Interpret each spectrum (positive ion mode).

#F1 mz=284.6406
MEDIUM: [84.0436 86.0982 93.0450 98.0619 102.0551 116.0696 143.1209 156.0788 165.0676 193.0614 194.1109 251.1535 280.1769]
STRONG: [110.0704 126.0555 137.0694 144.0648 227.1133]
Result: No formula scored well. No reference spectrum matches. RT = 1.8 min

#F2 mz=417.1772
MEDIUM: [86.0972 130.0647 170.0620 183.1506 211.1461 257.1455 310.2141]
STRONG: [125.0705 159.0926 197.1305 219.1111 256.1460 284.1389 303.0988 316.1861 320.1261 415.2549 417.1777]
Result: Likely O=C(O)CC(NC(=O)C(Cc1c[nH]c2ccccc12)NC(=O)C1CCCN1)C(=O)O or a close isomer (C20H24N4O6, [M+H]+). (p = 0.78). RT = 1.7 min.
Ranked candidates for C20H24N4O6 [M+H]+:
O=C(O)CC(NC(=O)C(Cc1c[nH]c2ccccc12)NC(=O)C1CCCN1)C(=O)O 0.78
not listed 0.22
Fragment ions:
m/z 417.1777 C20H25N4O6+ (precursor)
m/z 303.0988 C15H15N2O5+
m/z 284.1389 C16H18N3O2+
m/z 159.0926 C10H11N2+
m/z 130.0647 C9H8N+
m/z 125.0705 C6H9N2O+
m/z 86.0972 C5H12N+

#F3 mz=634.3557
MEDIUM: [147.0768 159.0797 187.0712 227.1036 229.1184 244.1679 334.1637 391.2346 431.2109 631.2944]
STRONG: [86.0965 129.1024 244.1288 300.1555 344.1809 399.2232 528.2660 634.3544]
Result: Ion formula probably C30H48N7O8+. (p = 0.52). RT = 1.9 min.
Ranked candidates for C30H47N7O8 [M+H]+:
CC(C)C(NC(=O)C(CCCCN)NC(=O)C(N)Cc1ccc(O)cc1)C(=O)N1CCCC1C(=O)NC(CCC(N)=O)C(=O)O (in silico) 0.13
not listed 0.87
Fragment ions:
m/z 634.3544 C30H48N7O8+ (precursor)
m/z 528.2660 C26H36N6O6+•
m/z 399.2232 C18H31N4O6+
m/z 244.1288 C10H18N3O4+
m/z 187.0712 C7H11N2O4+
m/z 159.0797 C11H11O+
m/z 147.0768 C5H11N2O3+
m/z 129.1024 C6H13N2O+
m/z 86.0965 C5H12N+

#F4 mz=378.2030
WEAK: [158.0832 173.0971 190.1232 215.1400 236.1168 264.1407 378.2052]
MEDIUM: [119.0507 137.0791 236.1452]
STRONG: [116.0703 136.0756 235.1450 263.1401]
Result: Likely Tyr-Val-Pro, CC(C)C(NC(=O)C(N)Cc1ccc(O)cc1)C(=O)N1CCCC1C(=O)O or a close isomer (C19H27N3O5, [M+H]+). Likely class: Carboxylic acids and derivatives. (p = 0.77). RT = 1.6 min.
Ranked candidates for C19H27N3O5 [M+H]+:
Tyr-Val-Pro, CC(C)C(NC(=O)C(N)Cc1ccc(O)cc1)C(=O)N1CCCC1C(=O)O 0.77
not listed 0.23
Fragment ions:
m/z 378.2052 C19H28N3O5+ (precursor)
m/z 263.1401 C14H19N2O3+
m/z 235.1450 C13H19N2O2+
m/z 136.0756 C8H10NO+
m/z 116.0703 C5H10NO2+

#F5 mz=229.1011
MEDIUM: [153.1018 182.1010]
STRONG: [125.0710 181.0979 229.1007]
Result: [M+H]+ of C10H16N2O2S; a weak lead is cyclo(methionylpropyl), CSCCC1NC(=O)C2CCCN2C1=O or something close to it. (p = 0.60). RT = 2.0 min.
Ranked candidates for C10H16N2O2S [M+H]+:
cyclo(methionylpropyl), CSCCC1NC(=O)C2CCCN2C1=O 0.60
not listed 0.40
Fragment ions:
m/z 229.1007 C10H17N2O2S+ (precursor)
m/z 181.0979 C9H13N2O2+ loss of CH4S
m/z 153.1018 C8H13N2O+ loss of C2H4OS
m/z 125.0710 C6H9N2O+

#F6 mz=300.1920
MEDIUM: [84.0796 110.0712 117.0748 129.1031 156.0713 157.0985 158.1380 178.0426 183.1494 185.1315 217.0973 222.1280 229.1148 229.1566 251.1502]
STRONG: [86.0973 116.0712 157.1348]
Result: Ion formula probably C14H26N3O4+. (p = 0.58). RT = 2.0 min.
Ranked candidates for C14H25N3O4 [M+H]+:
Leu-Ala-Pro, CC(C)CC(N)C(=O)NC(C)C(=O)N1CCCC1C(=O)O 0.18
Ala-Ile-Pro, CCC(C)C(NC(=O)C(C)N)C(=O)N1CCCC1C(=O)O 0.11
Ile-Ala-Pro, CCC(C)C(N)C(=O)NC(C)C(=O)N1CCCC1C(=O)O 0.09
Ala-Leu-Pro, CC(C)CC(NC(=O)C(C)N)C(=O)N1CCCC1C(=O)O 0.07
not listed 0.55
Fragment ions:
m/z 229.1566 C14H19N3+•
m/z 183.1494 C10H19N2O+
m/z 129.1031 C6H13N2O+
m/z 116.0712 C5H10NO2+
m/z 110.0712 C5H8N3+
m/z 86.0973 C5H12N+

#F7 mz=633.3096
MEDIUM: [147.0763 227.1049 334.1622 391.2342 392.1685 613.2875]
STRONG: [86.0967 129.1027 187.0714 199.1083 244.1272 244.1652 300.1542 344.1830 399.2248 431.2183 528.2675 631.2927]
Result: Ion formula probably C26H45N6O12+. (p = 0.51). RT = 1.9 min.
Fragment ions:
m/z 528.2675 C23H38N5O9+
m/z 431.2183 C23H31N2O6+
m/z 344.1830 C15H26N3O6+
m/z 334.1622 C13H24N3O7+
m/z 244.1652 C11H22N3O3+
m/z 244.1272 C8H16N6O3+•
m/z 227.1049 C11H11N6+
m/z 199.1083 C9H15N2O3+
m/z 187.0714 C7H11N2O4+
m/z 147.0763 C5H11N2O3+
m/z 129.1027 C6H13N2O+
m/z 86.0967 C5H12N+

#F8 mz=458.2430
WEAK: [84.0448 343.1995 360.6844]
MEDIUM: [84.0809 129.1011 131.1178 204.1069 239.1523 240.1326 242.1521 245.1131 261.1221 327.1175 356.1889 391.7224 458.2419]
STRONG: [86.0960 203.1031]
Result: Small ions: 86.0960 C5H12N+, 84.0809 C5H10N+. No formula scored well. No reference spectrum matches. RT = 1.6 min

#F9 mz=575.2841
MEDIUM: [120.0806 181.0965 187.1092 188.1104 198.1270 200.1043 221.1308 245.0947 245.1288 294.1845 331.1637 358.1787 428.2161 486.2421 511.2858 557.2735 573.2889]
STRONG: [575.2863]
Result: [M+H]+ of C27H38N6O8; a weak lead is NC(=O)CCC(NC(=O)C1CCCN1C(=O)C1CCCN1C(=O)C(N)Cc1ccccc1)C(=O)NC(CO)C(=O)O or something close to it. Likely class: Polypeptides. A better scan would help confirm this. (p = 0.68). RT = 1.7 min.
Ranked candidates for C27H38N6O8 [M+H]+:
NC(=O)CCC(NC(=O)C1CCCN1C(=O)C1CCCN1C(=O)C(N)Cc1ccccc1)C(=O)NC(CO)C(=O)O 0.68
not listed 0.32
Fragment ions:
m/z 575.2863 C27H39N6O8+ (precursor)
m/z 557.2735 C27H37N6O7+ loss of H2O
m/z 486.2421 C20H34N6O8+•
m/z 294.1845 C20H24NO+
m/z 245.1288 C14H17N2O2+
m/z 198.1270 C14H16N+
m/z 181.0965 C9H13N2O2+
m/z 120.0806 C8H10N+

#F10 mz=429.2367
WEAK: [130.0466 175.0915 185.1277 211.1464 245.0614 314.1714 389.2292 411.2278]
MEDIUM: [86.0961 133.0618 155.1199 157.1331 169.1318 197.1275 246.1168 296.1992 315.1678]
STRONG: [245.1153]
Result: Ion formula probably C19H33N4O7+. A better scan would help confirm this. RT = 1.7 min

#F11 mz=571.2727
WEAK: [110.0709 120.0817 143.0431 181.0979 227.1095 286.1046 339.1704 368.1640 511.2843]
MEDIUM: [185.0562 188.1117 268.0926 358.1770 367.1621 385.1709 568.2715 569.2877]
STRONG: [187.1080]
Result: Likely formula C24H38N6O10 ([M+H]+, ion C24H39N6O10+). A better scan would help confirm this. (p = 0.74). RT = 1.7 min.
Fragment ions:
m/z 385.1709 C16H25N4O7+
m/z 358.1770 C19H24N3O4+
m/z 268.0926 C11H14N3O5+
m/z 187.1080 C8H15N2O3+
m/z 120.0817 C8H10N+

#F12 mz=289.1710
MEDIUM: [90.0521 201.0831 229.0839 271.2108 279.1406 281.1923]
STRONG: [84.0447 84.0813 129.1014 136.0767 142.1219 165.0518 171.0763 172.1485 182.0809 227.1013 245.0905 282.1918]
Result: Small ions: 84.0813 C5H10N+, 84.0447 C4H6NO+. No formula scored well. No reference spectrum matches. RT = 1.6 min

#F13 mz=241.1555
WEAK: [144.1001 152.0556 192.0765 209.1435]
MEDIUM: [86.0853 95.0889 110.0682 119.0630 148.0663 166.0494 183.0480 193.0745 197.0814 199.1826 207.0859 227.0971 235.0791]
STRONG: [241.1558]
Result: Ion formula probably C12H21N2O3+. A better scan would help confirm this. RT = 1.7 min

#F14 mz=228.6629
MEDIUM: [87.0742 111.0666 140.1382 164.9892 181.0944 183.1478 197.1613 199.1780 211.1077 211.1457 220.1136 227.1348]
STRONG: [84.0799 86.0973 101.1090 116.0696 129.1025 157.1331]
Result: No formula scored well. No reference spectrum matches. RT = 1.8 min

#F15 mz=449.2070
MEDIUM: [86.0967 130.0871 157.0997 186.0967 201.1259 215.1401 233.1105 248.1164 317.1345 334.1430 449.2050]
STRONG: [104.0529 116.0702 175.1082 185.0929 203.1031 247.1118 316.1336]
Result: Likely CSCCC(NC(=O)C(NC(=O)C(N)C(C)O)C(C)O)C(=O)N1CCCC1C(=O)O or a close isomer (C18H32N4O7S, [M+H]+). Likely class: Carboxylic acids and derivatives. (p = 0.77). RT = 1.8 min.
Ranked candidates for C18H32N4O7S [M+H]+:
CSCCC(NC(=O)C(NC(=O)C(N)C(C)O)C(C)O)C(=O)N1CCCC1C(=O)O 0.77
not listed 0.23
Fragment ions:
m/z 449.2050 C18H33N4O7S+ (precursor)
m/z 334.1430 C13H24N3O5S+
m/z 316.1336 C13H22N3O4S+
m/z 247.1118 C10H19N2O3S+
m/z 233.1105 C13H17N2S+
m/z 215.1401 C10H19N2O3+
m/z 203.1031 C8H15N2O4+
m/z 201.1259 C12H15N3+•
m/z 185.0929 C8H13N2O3+
m/z 175.1082 C7H15N2O3+
m/z 130.0871 C6H12NO2+
m/z 116.0702 C5H10NO2+
m/z 104.0529 C4H10NS+
m/z 86.0967 C5H12N+

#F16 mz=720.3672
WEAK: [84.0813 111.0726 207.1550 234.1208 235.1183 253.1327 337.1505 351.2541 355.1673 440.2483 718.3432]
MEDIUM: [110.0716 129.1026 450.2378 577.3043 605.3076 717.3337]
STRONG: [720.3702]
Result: Small ions: 84.0813 C5H10N+. No formula scored well. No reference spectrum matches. RT = 1.9 min

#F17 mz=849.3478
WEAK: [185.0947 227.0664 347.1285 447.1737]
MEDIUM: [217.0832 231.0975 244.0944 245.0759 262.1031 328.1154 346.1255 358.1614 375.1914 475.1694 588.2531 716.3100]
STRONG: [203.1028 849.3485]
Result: Likely formula C33H52N8O18 ([M+H]+, ion C33H53N8O18+). Likely class: Carboxylic acids and derivatives. (p = 0.81). RT = 1.7 min.
Fragment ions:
m/z 849.3485 C33H53N8O18+ (precursor)
m/z 262.1031 C9H16N3O6+
m/z 231.0975 C9H15N2O5+
m/z 185.0947 C11H11N3+•

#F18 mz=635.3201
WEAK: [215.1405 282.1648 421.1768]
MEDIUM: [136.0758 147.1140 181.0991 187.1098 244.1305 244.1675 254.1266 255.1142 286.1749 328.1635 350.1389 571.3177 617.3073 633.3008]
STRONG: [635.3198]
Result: Mass differences fit H2O to 617.3073. No formula scored well. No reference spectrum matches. RT = 2.0 min

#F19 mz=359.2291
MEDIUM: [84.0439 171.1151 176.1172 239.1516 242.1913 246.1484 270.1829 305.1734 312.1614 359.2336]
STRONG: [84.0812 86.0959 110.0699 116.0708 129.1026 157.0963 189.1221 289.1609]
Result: Likely formula C16H30N4O5 ([M+H]+, ion C16H31N4O5+). A better scan would help confirm this. (p = 0.81). RT = 2.0 min.
Fragment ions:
m/z 305.1734 C16H23N3O3+•
m/z 246.1484 C15H20NO2+
m/z 176.1172 C10H14N3+
m/z 157.0963 C7H13N2O2+
m/z 129.1026 C6H13N2O+
m/z 116.0708 C5H10NO2+
m/z 86.0959 C5H12N+
m/z 84.0812 C5H10N+
m/z 84.0439 C4H6NO+

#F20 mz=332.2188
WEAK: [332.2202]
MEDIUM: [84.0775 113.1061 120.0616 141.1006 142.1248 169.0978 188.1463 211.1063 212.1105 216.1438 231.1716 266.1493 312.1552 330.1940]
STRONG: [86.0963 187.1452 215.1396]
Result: Likely formula C15H29N3O5 ([M+H]+, ion C15H30N3O5+). A better scan would help confirm this. (p = 0.93). RT = 2.0 min.
Ranked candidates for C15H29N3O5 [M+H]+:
Thr-Leu-Val, CC(C)CC(NC(=O)C(N)C(C)O)C(=O)NC(C(=O)O)C(C)C 0.15
Thr-Ile-Val, CCC(C)C(NC(=O)C(N)C(C)O)C(=O)NC(C(=O)O)C(C)C 0.10
not listed 0.75
Fragment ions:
m/z 332.2202 C15H30N3O5+ (precursor)
m/z 266.1493 C13H20N3O3+ loss of C2H10O2
m/z 231.1716 C11H23N2O3+
m/z 215.1396 C10H19N2O3+
m/z 187.1452 C9H19N2O2+
m/z 169.0978 C8H13N2O2+
m/z 86.0963 C5H12N+

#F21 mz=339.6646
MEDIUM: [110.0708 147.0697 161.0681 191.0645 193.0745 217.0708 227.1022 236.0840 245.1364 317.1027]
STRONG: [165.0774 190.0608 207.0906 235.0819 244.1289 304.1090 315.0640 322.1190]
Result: Small ions: 110.0708 C5H8N3+. No formula scored well. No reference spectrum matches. RT = 1.7 min

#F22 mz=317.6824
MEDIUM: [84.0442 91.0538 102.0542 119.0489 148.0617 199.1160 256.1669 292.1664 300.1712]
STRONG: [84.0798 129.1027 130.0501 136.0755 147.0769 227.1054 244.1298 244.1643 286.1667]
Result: Small ions: 102.0542 C4H8NO2+, 91.0538 C7H7+, 84.0798 C5H10N+, 84.0442 C4H6NO+. No formula scored well. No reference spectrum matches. RT = 1.8 min

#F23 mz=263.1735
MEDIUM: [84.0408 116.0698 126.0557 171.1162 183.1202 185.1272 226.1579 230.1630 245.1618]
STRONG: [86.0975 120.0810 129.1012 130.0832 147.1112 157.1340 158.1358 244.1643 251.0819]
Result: Mass differences fit H2O to 245.1618, C6H6 to 185.1272. Small ions: 157.1340 C8H17N2O+, 126.0557 C6H8NO2+, 116.0698 C5H10NO2+, 86.0975 C5H12N+. No formula scored well. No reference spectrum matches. RT = 1.9 min

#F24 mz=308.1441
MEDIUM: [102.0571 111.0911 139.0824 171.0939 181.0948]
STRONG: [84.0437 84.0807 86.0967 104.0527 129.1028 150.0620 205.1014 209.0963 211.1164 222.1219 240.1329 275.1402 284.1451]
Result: Small ions: 129.1028 C6H13N2O+, 111.0911 C6H11N2+, 86.0967 C5H12N+, 84.0807 C5H10N+, 84.0437 C4H6NO+. No formula scored well. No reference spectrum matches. RT = 1.6 min

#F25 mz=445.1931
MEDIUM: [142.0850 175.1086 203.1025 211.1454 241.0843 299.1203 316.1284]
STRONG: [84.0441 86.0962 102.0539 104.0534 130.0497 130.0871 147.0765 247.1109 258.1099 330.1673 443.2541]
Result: Small ions: 147.0765 C5H11N2O3+, 130.0871 C6H12NO2+, 130.0497 C5H8NO3+, 86.0962 C5H12N+, 84.0441 C4H6NO+. No formula scored well. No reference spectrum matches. RT = 2.0 min

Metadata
Instrument: maXis 4G
Sample: method: direct injection, maXis 4G; run type: blank
Study: AMG Bloom Attack untreated supernatant
